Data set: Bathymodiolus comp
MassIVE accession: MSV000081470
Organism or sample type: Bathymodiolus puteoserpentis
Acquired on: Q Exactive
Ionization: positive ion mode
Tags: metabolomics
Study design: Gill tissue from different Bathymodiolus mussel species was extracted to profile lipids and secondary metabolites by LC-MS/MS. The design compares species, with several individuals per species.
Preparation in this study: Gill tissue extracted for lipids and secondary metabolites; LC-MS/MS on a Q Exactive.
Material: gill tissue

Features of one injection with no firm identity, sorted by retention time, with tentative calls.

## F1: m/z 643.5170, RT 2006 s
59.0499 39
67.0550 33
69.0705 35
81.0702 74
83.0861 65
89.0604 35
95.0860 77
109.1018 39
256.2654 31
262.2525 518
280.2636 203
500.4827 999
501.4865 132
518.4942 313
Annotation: [M+H]+ of C36H71N2O5P; a weak lead is CCCCCCCCCC=CCCC=CC(O)C(COP(=O)(O)CCN)NC(=O)CCCCCCCCCCCCCCC or something close to it. (p = 0.52).
Peak assignments: 518.4942: C34H64NO2+ | 500.4827: C34H62NO+ | 280.2636: C18H34NO+ | 95.0860: C7H11+ | 83.0861: C6H11+ | 81.0702: C6H9+
Ranked candidates for C36H71N2O5P [M+H]+: CCCCCCCCCC=CCCC=CC(O)C(COP(=O)(O)CCN)NC(=O)CCCCCCCCCCCCCCC, p=0.38 | not listed, p=0.62

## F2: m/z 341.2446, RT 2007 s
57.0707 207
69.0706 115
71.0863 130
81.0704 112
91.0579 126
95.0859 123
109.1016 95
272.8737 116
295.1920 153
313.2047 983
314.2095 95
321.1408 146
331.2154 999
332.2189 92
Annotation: The ion is C21H34NaO2+. This ion alone may not settle the call.

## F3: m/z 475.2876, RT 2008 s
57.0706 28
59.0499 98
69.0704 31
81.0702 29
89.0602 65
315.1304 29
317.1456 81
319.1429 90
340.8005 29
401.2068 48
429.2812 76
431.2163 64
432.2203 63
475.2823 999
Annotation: Low-mass fragments fit 89.0602 C4H9O2+, 81.0702 C6H9+, 69.0704 C5H9+, 57.0706 C4H9+.

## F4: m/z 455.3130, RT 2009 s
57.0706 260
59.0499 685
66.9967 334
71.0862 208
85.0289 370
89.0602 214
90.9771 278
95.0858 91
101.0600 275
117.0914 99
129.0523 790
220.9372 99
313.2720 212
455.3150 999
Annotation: Low-mass fragments fit 117.0914 C6H13O2+, 101.0600 C5H9O2+, 95.0858 C7H11+, 89.0602 C4H9O2+, 85.0289 C4H5O2+, 71.0862 C5H11+.

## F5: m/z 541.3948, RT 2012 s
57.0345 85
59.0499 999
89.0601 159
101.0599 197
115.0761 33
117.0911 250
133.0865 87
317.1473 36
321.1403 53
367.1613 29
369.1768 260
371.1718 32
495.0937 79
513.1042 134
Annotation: [M+H]+ of C27H56O10; best candidate, uncertain: PPG (9), CC(O)COC(C)COC(C)COC(C)COC(C)COC(C)COC(C)COC(C)COC(C)CO. Class: Organooxygen compounds. (p = 0.60).
Peak assignments: 133.0865: C6H13O3+ | 117.0911: C6H13O2+ | 101.0599: C5H9O2+ | 89.0601: C4H9O2+ | 59.0499: C3H7O+ | 57.0345: C3H5O+
Ranked candidates for C27H56O10 [M+H]+: PPG (9), CC(O)COC(C)COC(C)COC(C)COC(C)COC(C)COC(C)COC(C)COC(C)CO, p=0.60 | not listed, p=0.40

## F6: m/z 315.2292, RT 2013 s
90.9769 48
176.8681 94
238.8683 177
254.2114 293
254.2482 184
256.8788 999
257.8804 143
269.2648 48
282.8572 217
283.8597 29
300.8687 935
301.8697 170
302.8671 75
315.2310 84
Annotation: The ion is C19H32NaO2+. This ion alone may not settle the call. Much of the strong signal is not assigned to this ion.

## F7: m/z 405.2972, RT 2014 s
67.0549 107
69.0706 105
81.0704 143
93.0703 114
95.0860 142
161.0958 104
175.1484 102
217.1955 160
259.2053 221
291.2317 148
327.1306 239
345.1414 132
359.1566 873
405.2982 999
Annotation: Low-mass fragments fit 95.0860 C7H11+, 93.0703 C7H9+, 81.0704 C6H9+, 69.0706 C5H9+, 67.0549 C5H7+.

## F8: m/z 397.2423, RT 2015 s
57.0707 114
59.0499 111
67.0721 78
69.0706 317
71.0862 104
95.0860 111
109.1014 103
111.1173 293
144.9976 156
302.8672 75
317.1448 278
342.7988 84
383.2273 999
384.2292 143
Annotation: Low-mass fragments fit 111.1173 C8H15+, 109.1014 C8H13+, 95.0860 C7H11+, 71.0862 C5H11+, 69.0706 C5H9+.

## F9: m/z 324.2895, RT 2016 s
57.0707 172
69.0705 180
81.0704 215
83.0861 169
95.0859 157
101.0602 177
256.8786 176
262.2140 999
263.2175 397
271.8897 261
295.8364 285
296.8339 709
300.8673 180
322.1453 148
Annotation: Best ion formula, uncertain: C20H38NO2+.

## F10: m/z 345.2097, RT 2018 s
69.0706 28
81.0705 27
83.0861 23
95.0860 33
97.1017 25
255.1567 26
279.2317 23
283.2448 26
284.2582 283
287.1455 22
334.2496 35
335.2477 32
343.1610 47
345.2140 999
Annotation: Low-mass fragments fit 97.1017 C7H13+, 95.0860 C7H11+, 83.0861 C6H11+, 81.0705 C6H9+, 69.0706 C5H9+.

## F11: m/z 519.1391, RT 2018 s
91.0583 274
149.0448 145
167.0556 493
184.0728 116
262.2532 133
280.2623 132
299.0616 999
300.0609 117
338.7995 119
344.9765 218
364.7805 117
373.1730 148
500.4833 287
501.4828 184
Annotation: Likely metal adduct ion. A better scan would help confirm this. (p = 0.79)

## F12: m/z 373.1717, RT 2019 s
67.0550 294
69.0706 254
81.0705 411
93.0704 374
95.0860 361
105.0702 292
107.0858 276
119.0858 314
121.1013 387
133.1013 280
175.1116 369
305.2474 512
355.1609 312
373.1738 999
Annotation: Low-mass fragments fit 133.1013 C10H13+, 121.1013 C9H13+, 119.0858 C9H11+, 107.0858 C8H11+, 105.0702 C8H9+, 95.0860 C7H11+, 93.0704 C7H9+, 81.0705 C6H9+, 69.0706 C5H9+, 67.0550 C5H7+.

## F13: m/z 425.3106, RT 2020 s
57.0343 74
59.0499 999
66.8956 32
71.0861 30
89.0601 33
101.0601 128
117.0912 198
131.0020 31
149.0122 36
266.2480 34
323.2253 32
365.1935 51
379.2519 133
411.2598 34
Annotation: Likely PPG (7), CC(O)COC(C)COC(C)COC(C)COC(C)COC(C)COC(C)CO (C21H44O8, [M+H]+). Class: Organooxygen compounds. (p = 0.70).
Peak assignments: 117.0912: C6H13O2+ | 101.0601: C5H9O2+ | 59.0499: C3H7O+ | 57.0343: C3H5O+
Ranked candidates for C21H44O8 [M+H]+: PPG (7), CC(O)COC(C)COC(C)COC(C)COC(C)COC(C)COC(C)CO, p=0.70 | not listed, p=0.30

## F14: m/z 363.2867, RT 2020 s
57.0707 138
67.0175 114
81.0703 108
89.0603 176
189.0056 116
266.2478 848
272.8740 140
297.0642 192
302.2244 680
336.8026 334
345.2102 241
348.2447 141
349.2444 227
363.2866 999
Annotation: Low-mass fragments fit 89.0603 C4H9O2+, 81.0703 C6H9+.

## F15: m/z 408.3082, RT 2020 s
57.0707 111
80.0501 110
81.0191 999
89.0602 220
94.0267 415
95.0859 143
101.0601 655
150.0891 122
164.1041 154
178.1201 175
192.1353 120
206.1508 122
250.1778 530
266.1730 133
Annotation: Low-mass fragments fit 101.0601 C5H9O2+, 95.0859 C7H11+, 89.0602 C4H9O2+, 80.0501 C5H6N+.
